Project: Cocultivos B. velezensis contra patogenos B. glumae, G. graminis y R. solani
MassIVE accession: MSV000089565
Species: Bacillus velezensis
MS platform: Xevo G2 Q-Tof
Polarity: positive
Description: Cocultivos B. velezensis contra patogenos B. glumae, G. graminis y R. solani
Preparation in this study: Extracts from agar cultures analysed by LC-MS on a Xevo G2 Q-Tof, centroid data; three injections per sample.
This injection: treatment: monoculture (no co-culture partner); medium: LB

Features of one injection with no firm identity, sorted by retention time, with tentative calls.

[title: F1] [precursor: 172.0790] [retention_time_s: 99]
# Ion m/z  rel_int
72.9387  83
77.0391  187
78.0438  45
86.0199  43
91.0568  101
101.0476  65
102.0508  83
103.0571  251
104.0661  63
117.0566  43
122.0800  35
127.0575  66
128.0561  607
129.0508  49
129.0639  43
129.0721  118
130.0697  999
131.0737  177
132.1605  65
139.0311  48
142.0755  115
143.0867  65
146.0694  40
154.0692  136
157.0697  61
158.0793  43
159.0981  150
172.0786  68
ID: Neutral losses: H2O to 154.0692, HNCO to 129.0721. Formula: undetermined. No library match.

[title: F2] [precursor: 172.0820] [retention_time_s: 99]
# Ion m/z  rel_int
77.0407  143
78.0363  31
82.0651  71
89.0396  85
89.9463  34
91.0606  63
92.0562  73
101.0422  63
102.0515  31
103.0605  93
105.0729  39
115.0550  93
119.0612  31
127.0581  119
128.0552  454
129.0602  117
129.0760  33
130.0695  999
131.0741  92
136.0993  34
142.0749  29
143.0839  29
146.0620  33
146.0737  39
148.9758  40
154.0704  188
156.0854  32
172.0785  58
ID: Neutral losses: H2O to 154.0704. Formula: undetermined. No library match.

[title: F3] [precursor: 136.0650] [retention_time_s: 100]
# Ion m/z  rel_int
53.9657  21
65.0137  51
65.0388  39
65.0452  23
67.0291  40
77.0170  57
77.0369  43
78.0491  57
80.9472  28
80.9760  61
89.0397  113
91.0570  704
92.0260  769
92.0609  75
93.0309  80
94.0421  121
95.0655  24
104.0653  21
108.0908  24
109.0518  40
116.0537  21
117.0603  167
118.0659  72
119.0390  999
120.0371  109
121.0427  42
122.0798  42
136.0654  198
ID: Neutral losses: NH3 to 119.0390. By mass alone: 89.0397 C7H5+. Formula: undetermined. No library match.
